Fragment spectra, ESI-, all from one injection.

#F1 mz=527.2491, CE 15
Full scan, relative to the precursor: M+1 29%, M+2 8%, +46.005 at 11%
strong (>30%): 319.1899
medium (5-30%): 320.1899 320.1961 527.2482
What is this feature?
Formula candidates: C27H35N4O7- 0.12. Observed at 4.4 min.

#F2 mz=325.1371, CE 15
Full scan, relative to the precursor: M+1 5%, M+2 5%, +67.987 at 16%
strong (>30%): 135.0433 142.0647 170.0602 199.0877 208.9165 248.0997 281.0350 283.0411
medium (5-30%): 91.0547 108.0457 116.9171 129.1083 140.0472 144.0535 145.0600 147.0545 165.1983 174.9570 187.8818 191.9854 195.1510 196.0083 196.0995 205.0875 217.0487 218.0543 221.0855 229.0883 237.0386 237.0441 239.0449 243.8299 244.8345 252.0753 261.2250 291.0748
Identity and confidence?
[M-H+HCOONa]- of C12H22N2O4; a weak lead is Gln-C7:0, CCCCCCC(=O)NC(CCC(N)=O)C(=O)O or something close to it. This ion alone may not settle the call. Estimated probability 0.59. Observed at 3.8 min.
Fragment ions: 91.0547 = C7H7- | 108.0457 = C6H6NO- | 135.0433 = C6H8NaO2- | 142.0647 = C8H9NNa- | 145.0600 = C3H10N2NaO3- | 147.0545 = C6H8N2NaO- | 195.1510 = C11H19N2O- | 196.0995 = C10H14NO3- | 199.0877 = C12H11N2O- | 205.0875 = C12H13O3- | 237.0386 = C9H10NaO6- loss of C4H12N2

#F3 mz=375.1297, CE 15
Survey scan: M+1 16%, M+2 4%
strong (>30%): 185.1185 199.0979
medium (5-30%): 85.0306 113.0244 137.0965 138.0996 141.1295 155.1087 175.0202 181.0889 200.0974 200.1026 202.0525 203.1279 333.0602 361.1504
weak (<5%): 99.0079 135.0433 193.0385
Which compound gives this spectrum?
Best ion formula, uncertain: C16H23O10-. Estimated probability 0.66. Observed at 3.1 min.
Fragment ions: 85.0306 = C4H5O2- | 99.0079 = C4H3O3- | 113.0244 = C5H5O3- | 137.0965 = C9H13O- | 141.1295 = C9H17O- | 155.1087 = C9H15O2- | 185.1185 = C10H17O3- | 199.0979 = C10H15O4- | 203.1279 = C10H19O4-

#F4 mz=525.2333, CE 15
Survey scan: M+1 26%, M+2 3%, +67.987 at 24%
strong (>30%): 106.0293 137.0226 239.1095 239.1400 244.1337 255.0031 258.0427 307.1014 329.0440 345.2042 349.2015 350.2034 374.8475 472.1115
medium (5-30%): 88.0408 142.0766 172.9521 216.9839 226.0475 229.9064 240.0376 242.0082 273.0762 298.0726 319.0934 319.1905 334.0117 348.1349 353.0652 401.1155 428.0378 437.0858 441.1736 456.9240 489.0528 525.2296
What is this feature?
Neutral losses: C6H8O6 to 349.2015. Observed at 3.4 min.

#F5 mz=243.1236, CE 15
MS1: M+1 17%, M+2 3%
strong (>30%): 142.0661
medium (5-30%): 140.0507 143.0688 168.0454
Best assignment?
Composition C12H19O5-; not identified further. A better scan would help confirm this. Much of the strong signal is not assigned to this ion. Observed at 3.8 min.

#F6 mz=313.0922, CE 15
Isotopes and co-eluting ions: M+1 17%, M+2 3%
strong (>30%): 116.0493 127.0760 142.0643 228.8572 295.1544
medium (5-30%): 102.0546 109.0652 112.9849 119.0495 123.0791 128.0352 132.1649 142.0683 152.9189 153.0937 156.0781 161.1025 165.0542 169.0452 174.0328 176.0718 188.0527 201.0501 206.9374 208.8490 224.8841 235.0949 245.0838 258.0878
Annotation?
Best ion formula, uncertain: C14H17O8-. A better scan would help confirm this. Much of the strong signal is not assigned to this ion. Observed at 3.8 min.

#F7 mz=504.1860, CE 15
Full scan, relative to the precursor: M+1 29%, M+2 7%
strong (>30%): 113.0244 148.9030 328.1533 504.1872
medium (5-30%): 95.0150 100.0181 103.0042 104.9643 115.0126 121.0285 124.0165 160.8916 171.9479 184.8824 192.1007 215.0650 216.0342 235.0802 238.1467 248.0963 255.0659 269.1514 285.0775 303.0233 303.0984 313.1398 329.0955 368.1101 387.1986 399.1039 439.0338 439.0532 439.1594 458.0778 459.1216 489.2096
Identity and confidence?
Neutral losses: C6H8O6 to 328.1533. Observed at 3.6 min.

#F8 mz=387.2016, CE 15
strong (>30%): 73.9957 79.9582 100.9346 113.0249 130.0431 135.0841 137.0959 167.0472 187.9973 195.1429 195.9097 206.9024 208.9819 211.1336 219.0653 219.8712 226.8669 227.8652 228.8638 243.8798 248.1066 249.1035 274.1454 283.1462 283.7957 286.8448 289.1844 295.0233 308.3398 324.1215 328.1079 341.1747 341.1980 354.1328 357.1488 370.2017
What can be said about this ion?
Best ion formula, uncertain: C19H31O8-. Much of the strong signal is not assigned to this ion. The spectrum may be mixed. Observed at 4.2 min.

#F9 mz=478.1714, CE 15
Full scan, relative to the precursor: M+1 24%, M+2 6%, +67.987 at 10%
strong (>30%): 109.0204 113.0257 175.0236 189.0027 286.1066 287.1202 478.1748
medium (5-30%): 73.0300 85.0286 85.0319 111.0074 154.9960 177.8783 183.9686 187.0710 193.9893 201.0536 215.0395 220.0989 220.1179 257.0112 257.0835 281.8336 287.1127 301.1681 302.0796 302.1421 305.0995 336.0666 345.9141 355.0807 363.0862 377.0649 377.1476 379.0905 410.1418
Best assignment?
Neutral losses: C6H8O6 to 302.1421. Observed at 3.3 min.

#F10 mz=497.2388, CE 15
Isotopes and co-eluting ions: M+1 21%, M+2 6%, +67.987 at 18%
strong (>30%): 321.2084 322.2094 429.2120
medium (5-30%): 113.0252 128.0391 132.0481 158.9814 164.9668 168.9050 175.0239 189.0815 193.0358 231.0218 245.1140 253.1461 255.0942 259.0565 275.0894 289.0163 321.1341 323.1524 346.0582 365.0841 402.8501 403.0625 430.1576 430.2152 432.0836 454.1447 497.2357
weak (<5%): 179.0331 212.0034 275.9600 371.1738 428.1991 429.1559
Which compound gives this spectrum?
Best ion formula, uncertain: C25H37O10-. Estimated probability 0.57. Observed at 3.3 min.
Fragment ions: 113.0252 = C5H5O3- | 164.9668 = C3HO8- | 175.0239 = C6H7O6- | 193.0358 = C6H9O7- | 253.1461 = C14H21O4- | 321.1341 = C17H21O6- | 321.2084 = C19H29O4- | 323.1524 = C17H23O6- | 371.1738 = C18H27O8- | 429.2120 = C21H33O9- loss of C4H4O | 497.2357 = precursor

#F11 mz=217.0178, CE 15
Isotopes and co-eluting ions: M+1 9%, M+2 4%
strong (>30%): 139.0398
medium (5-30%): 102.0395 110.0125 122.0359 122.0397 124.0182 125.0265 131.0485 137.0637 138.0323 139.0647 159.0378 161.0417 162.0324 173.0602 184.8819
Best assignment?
Composition C8H9O5S-; not identified further. A better scan would help confirm this. Observed at 3.1 min.

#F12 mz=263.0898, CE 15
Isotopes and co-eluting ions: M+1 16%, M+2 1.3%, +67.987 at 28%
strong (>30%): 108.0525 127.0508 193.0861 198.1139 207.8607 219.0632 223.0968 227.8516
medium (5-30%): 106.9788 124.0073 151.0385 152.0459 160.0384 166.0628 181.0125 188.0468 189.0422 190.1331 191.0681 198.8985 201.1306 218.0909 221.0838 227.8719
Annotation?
Best ion formula, uncertain: C12H16NaO5-. This ion alone may not settle the call. Much of the strong signal is not assigned to this ion. Observed at 4.0 min.

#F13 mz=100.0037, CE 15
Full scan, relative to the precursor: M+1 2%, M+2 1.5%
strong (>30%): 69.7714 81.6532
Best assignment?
Best ion formula, uncertain: C3H2NO3-. A better scan would help confirm this. Much of the strong signal is not assigned to this ion. Observed at 3.8 min.

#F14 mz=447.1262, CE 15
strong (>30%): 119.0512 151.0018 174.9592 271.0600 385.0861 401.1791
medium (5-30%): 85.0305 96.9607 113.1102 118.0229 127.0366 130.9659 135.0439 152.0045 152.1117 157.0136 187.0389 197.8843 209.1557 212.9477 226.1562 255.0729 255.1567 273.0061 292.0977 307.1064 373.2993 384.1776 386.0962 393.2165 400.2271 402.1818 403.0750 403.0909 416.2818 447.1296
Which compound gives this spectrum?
Composition C20H24NaO10-; not identified further. This ion alone may not settle the call. Much of the strong signal is not assigned to this ion. The spectrum may be mixed. Observed at 4.1 min.

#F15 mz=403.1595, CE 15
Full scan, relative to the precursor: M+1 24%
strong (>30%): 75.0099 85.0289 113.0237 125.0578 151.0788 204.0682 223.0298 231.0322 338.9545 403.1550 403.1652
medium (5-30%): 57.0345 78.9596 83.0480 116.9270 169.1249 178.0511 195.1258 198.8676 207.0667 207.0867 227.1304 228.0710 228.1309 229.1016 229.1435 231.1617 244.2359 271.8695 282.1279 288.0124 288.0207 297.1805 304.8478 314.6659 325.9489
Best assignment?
No annotation. Observed at 3.4 min.

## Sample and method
Instrument: Waters SYNAPT G2-S
